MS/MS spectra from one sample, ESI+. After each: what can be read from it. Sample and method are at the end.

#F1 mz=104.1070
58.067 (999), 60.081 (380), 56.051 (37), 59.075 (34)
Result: Best ion formula, uncertain: C5H14NO+. May be an in-source fragment. Much of the strong signal is not assigned to this ion. Retention 1.4 min.

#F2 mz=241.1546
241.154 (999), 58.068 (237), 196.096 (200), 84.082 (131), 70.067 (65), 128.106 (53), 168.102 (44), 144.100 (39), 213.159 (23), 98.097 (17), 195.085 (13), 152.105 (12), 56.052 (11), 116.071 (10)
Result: The ion is C12H21N2O3+. Class: Carboxylic acids and derivatives. Confidence 1.00. Retention 1.5 min.
Peak assignments: 241.154 = C12H21N2O3+ (precursor) | 213.159 = C11H21N2O2+ (loss of CO) | 196.096 = C10H14NO3+ (loss of C2H7N) | 168.102 = C9H14NO2+ (loss of C3H7NO) | 128.106 = C7H14NO+ (loss of C5H7NO2) | 116.071 = C5H10NO2+ (loss of C7H11NO) | 98.097 = C6H12N+ (loss of C6H9NO3) | 84.082 = C5H10N+ (loss of C7H11NO3)
Structure candidates, most likely first: 0.30 N,N-dimethyl-prolyl-proline, C[N+]1(C)CCCC1C(=O)N1CCCC1C(=O)O as [M]+ | 0.03 CN(C)CCC=CC(=O)N1CCCC1C(=O)O as [M+H]+ (in silico) | 0.67 none of these

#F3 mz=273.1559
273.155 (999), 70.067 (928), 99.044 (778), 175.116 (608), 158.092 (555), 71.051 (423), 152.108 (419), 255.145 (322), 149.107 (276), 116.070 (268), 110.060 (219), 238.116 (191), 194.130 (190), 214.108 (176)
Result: Ion C11H21N4O4+, likely [M+H]+ of C11H20N4O4; structure open. Class: Carboxylic acids and derivatives. Confidence 0.97. Retention 1.5 min.
Peak assignments: 273.155 = C11H21N4O4+ (precursor) | 255.145 = C11H19N4O3+ (loss of H2O) | 214.108 = C10H16NO4+ (loss of CH5N3) | 194.130 = C10H16N3O+ (loss of CH5NO3) | 158.092 = C6H12N3O2+ (loss of C5H9NO2) | 152.108 = C9H14NO+ (loss of C2H7N3O3) | 149.107 = C9H13N2+ (loss of C2H8N2O4) | 110.060 = C6H8NO+ (loss of C5H13N3O3) | 99.044 = C5H7O2+ (loss of C6H14N4O2)
Structure candidates for C11H20N4O4 [M+H]+, most likely first: 0.12 CC(=O)CCC(=O)NC(CCCNC(=N)N)C(=O)O (in silico) | 0.88 none of these

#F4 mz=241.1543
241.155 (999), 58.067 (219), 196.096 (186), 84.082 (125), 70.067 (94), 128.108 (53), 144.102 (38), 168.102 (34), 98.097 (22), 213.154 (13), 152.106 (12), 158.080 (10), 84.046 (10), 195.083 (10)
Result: The ion is C12H21N2O3+. Class: Carboxylic acids and derivatives. Confidence 1.00. Retention 1.5 min.
Peak assignments: 241.155 = C12H21N2O3+ (precursor) | 196.096 = C10H14NO3+ (loss of C2H7N) | 168.102 = C9H14NO2+ (loss of C3H7NO) | 158.080 = C7H12NO3+ (loss of C5H9N) | 152.106 = C9H14NO+ (loss of C3H7NO2) | 144.102 = C7H14NO2+ (loss of C5H7NO) | 128.108 = C7H14NO+ (loss of C5H7NO2) | 98.097 = C6H12N+ (loss of C6H9NO3) | 84.082 = C5H10N+ (loss of C7H11NO3)
Structure candidates, most likely first: 0.30 N,N-dimethyl-prolyl-proline, C[N+]1(C)CCCC1C(=O)N1CCCC1C(=O)O as [M]+ | 0.03 CN(C)CCC=CC(=O)N1CCCC1C(=O)O as [M+H]+ (in silico) | 0.67 none of these

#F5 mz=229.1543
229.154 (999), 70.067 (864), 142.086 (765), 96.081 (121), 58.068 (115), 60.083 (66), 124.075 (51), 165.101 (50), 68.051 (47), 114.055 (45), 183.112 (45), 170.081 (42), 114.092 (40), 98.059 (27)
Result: The ion is C11H21N2O3+. Retention 1.5 min.

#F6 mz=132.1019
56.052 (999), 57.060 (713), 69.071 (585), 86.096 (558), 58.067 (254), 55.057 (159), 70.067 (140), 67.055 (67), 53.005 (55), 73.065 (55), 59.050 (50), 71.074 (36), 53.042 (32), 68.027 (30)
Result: Best ion formula, uncertain: C6H14NO2+. This spectrum alone may not be enough to confirm it. Much of the strong signal is not assigned to this ion. Retention 1.5 min.

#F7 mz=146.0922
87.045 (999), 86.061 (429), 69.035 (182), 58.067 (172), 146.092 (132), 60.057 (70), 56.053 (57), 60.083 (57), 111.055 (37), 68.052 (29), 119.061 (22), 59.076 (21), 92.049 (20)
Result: Best ion formula, uncertain: C5H12N3O2+. This spectrum alone may not be enough to confirm it. Confidence 0.77. Retention 1.4 min.
Peak assignments: 146.092 = C5H12N3O2+ (precursor) | 87.045 = C4H7O2+ (loss of CH5N3) | 86.061 = C4H8NO+ (loss of CH4N2O)

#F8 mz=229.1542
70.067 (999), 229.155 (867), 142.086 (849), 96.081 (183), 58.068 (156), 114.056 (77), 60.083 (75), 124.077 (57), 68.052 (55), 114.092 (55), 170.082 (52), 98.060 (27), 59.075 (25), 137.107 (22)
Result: The ion is C11H21N2O3+. Retention 1.4 min.

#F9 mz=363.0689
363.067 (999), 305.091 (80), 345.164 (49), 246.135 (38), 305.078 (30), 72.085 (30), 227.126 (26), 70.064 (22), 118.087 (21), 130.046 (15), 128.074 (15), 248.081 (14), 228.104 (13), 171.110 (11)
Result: Low-mass fragments fit 118.087 C5H12NO2+, 70.064 C4H8N+. Formula: undetermined. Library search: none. Retention 1.4 min.

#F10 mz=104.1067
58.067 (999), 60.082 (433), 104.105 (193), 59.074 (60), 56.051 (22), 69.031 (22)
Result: Best ion formula, uncertain: C5H14NO+. May be an in-source fragment. Much of the strong signal is not assigned to this ion. Retention 1.4 min.

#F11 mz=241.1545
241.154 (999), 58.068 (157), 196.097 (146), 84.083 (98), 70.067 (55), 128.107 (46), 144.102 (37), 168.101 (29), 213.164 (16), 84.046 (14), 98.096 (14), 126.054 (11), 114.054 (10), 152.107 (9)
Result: Best ion formula, uncertain: C12H21N2O3+. This spectrum alone may not be enough to confirm it. Retention 1.5 min.

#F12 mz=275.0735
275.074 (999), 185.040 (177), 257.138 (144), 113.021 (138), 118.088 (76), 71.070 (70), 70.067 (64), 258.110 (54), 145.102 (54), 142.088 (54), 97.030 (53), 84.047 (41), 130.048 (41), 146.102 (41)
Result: Best ion formula, uncertain: C9H16NaO8+. Retention 1.4 min.

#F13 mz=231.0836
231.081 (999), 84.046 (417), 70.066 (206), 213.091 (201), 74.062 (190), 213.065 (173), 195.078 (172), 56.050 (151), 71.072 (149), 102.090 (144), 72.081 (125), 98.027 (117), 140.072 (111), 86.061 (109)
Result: Low-mass fragments fit 72.081 C4H10N+. Formula: undetermined. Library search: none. Retention 1.5 min.

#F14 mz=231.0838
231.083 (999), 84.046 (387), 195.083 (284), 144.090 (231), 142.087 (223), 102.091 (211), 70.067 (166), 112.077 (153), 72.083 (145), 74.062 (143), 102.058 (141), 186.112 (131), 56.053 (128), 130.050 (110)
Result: Formula: undetermined. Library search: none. Retention 1.5 min.

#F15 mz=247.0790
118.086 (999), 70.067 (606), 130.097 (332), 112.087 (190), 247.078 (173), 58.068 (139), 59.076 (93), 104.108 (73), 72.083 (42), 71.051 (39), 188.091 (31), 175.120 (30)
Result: Formula: undetermined. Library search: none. Retention 1.4 min.

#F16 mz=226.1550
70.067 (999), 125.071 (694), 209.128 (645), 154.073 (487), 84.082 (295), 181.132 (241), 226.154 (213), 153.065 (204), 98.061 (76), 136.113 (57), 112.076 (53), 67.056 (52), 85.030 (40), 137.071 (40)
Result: Ion C11H20N3O2+, likely [M+H]+ of C11H19N3O2; structure open. Class: Carboxylic acids and derivatives. Confidence 0.82. Retention 1.5 min.
Peak assignments: 226.154 = C11H20N3O2+ (precursor) | 209.128 = C11H17N2O2+ (loss of NH3) | 154.073 = C7H10N2O2+• | 153.065 = C7H9N2O2+ (loss of C4H11N) | 136.113 = C9H14N+ (loss of C2H6N2O2) | 125.071 = C6H9N2O+ (loss of C5H11NO) | 112.076 = C6H10NO+ (loss of C5H10N2O) | 98.061 = C5H8NO+ (loss of C6H12N2O)
Structure candidates for C11H19N3O2 [M+H]+, most likely first: 0.30 NCCCCC1NC(=O)C2CCCN2C1=O | 0.70 none of these

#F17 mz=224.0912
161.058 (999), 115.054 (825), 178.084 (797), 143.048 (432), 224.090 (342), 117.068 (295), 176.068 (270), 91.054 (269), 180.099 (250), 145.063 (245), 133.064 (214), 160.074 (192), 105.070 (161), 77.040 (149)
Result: Best ion formula, uncertain: C11H14NO4+. This spectrum alone may not be enough to confirm it. Retention 1.4 min.

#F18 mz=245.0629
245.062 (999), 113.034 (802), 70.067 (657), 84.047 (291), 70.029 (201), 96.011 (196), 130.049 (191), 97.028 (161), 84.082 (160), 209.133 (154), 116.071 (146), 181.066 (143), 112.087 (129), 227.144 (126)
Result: Low-mass fragments fit 113.034 C4H5N2O2+, 70.029 C3H4NO+. Formula: undetermined. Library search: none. Retention 1.4 min.

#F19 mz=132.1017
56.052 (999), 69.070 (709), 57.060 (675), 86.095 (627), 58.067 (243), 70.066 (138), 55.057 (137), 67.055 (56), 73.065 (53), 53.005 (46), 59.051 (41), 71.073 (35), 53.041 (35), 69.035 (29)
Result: Low-mass fragments fit 70.066 C4H8N+, 69.070 C5H9+. Formula: undetermined. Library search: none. Retention 1.5 min.

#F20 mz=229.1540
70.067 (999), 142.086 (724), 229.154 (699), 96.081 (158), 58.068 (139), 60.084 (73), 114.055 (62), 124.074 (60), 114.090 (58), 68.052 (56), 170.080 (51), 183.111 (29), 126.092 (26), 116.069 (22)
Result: Best ion formula, uncertain: C11H21N2O3+. This spectrum alone may not be enough to confirm it. Retention 1.4 min.

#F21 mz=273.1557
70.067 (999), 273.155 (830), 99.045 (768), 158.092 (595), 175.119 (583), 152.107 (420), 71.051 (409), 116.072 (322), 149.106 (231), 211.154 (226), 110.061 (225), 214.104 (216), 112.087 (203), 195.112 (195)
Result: Ion C11H21N4O4+, likely [M+H]+ of C11H20N4O4; structure open. Class: Carboxylic acids and derivatives. Confidence 0.96. Retention 1.5 min.
Peak assignments: 273.155 = C11H21N4O4+ (precursor) | 195.112 = C10H15N2O2+ (loss of CH6N2O2) | 175.119 = C6H15N4O2+ (loss of C5H6O2) | 158.092 = C6H12N3O2+ (loss of C5H9NO2) | 152.107 = C9H14NO+ (loss of C2H7N3O3) | 116.072 = C5H10NO2+ (loss of C6H11N3O2) | 112.087 = C5H10N3+ (loss of C6H11NO4) | 110.061 = C6H8NO+ (loss of C5H13N3O3) | 99.045 = C5H7O2+ (loss of C6H14N4O2)
Structure candidates for C11H20N4O4 [M+H]+, most likely first: 0.12 CC(=O)CCC(=O)NC(CCCNC(=N)N)C(=O)O (in silico) | 0.88 none of these

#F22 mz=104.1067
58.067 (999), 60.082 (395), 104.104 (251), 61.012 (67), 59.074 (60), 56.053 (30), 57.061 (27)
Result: Best ion formula, uncertain: C5H14NO+. May be an in-source fragment. Much of the strong signal is not assigned to this ion. Retention 1.4 min.

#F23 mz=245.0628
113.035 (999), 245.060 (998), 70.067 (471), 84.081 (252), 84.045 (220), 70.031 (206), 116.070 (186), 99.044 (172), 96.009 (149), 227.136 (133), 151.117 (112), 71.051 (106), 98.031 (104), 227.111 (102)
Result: Formula: undetermined. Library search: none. Retention 1.4 min.

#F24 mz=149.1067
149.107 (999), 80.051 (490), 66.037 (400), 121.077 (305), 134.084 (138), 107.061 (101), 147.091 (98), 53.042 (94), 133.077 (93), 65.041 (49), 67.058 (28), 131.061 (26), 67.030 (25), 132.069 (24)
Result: Ion C9H13N2+, likely [M+H]+ of C9H12N2; structure open. Retention 1.4 min.

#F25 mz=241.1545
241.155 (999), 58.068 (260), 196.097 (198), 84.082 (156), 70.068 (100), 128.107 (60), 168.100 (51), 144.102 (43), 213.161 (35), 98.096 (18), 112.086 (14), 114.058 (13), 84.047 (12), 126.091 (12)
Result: The ion is C12H21N2O3+. Class: Carboxylic acids and derivatives. Confidence 1.00. Retention 1.5 min.
Peak assignments: 241.155 = C12H21N2O3+ (precursor) | 213.161 = C11H21N2O2+ (loss of CO) | 196.097 = C10H14NO3+ (loss of C2H7N) | 144.102 = C7H14NO2+ (loss of C5H7NO) | 128.107 = C7H14NO+ (loss of C5H7NO2) | 126.091 = C7H12NO+ (loss of C5H9NO2) | 98.096 = C6H12N+ (loss of C6H9NO3) | 84.082 = C5H10N+ (loss of C7H11NO3)
Structure candidates, most likely first: 0.30 N,N-dimethyl-prolyl-proline, C[N+]1(C)CCCC1C(=O)N1CCCC1C(=O)O as [M]+ | 0.03 CN(C)CCC=CC(=O)N1CCCC1C(=O)O as [M+H]+ (in silico) | 0.67 none of these

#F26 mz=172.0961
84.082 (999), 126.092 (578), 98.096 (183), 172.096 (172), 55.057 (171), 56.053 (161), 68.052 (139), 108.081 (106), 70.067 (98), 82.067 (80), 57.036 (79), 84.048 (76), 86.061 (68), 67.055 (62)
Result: Ion C8H14NO3+, likely [M+H]+ of C8H13NO3; structure open. This scan alone may not settle the call. Confidence 0.91. Retention 1.4 min.
Peak assignments: 172.096 = C8H14NO3+ (precursor) | 126.092 = C7H12NO+ (loss of CH2O2) | 108.081 = C7H10N+ (loss of CH2O2 + H2O) | 98.096 = C6H12N+ (loss of C2H2O3) | 86.061 = C4H8NO+ (loss of C4H6O2) | 84.082 = C5H10N+ (loss of C3H4O3) | 67.055 = C5H7+ (loss of C3H7NO3)

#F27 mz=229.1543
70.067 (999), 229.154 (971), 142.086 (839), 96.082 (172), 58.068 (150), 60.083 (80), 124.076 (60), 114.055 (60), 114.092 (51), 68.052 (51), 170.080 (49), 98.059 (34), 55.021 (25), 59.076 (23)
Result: The ion is C11H21N2O3+. Retention 1.5 min.

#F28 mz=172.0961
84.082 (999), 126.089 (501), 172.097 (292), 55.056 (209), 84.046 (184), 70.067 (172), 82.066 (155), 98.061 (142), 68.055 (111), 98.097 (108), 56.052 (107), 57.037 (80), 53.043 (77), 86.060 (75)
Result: Low-mass fragments fit 98.097 C6H12N+, 86.060 C4H8NO+, 84.082 C5H10N+, 84.046 C4H6NO+, 82.066 C5H8N+. Formula: undetermined. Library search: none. Retention 1.4 min.

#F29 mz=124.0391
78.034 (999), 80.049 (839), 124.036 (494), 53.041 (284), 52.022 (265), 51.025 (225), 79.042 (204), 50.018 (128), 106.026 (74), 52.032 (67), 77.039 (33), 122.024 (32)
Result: Best ion formula, uncertain: C6H6NO2+. This spectrum alone may not be enough to confirm it. Confidence 0.59. Retention 1.4 min.
Peak assignments: 80.049 = C5H6N+ (loss of CO2) | 79.042 = C5H5N+• | 78.034 = C5H4N+ (loss of CH2O2)
Structure candidates for C6H5NO2 [M+H]+, most likely first: 0.43 nicotinic acid, O=C(O)c1cccnc1 | 0.57 none of these

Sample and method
Source given for the study: vinegar
MS platform: Agilent 5977B,  TripleTOF5600
Material: commercial vinegar
Project: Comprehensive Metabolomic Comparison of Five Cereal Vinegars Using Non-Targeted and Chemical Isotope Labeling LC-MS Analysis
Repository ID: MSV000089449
